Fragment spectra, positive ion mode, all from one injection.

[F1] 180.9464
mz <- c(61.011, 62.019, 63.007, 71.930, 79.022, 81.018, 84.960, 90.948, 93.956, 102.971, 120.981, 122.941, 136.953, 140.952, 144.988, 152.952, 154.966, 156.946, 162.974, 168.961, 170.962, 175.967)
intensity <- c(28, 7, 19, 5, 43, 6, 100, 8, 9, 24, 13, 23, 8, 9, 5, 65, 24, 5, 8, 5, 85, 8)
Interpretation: Reads as inorganic or metal-containing ion. RT = 41 s

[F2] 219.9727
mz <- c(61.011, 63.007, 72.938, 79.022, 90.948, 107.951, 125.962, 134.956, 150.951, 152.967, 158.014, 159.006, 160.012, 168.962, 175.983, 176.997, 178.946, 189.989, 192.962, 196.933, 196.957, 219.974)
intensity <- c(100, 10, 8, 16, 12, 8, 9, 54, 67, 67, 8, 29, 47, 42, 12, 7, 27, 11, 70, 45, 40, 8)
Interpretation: Reads as inorganic or metal-containing ion. RT = 42 s

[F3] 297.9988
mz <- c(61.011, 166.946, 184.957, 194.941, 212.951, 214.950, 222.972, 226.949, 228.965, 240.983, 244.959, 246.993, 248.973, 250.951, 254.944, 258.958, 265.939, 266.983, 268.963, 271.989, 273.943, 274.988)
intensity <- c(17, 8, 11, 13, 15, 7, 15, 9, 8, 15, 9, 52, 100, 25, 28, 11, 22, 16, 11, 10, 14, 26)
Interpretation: Reads as inorganic or metal-containing ion. RT = 56 s

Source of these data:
MS platform: Q Exactive HF
Study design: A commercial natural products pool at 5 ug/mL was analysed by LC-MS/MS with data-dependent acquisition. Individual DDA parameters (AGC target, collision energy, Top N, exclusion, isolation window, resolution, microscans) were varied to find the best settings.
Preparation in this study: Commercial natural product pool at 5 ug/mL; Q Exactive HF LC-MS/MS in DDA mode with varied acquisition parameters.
Material: commercial natural products pool
Dose: 5 ug/mL
Method: DDA, AGC target 5E5
Project: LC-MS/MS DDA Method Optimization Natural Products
Keywords: Natural compounds, Parameters, DDA
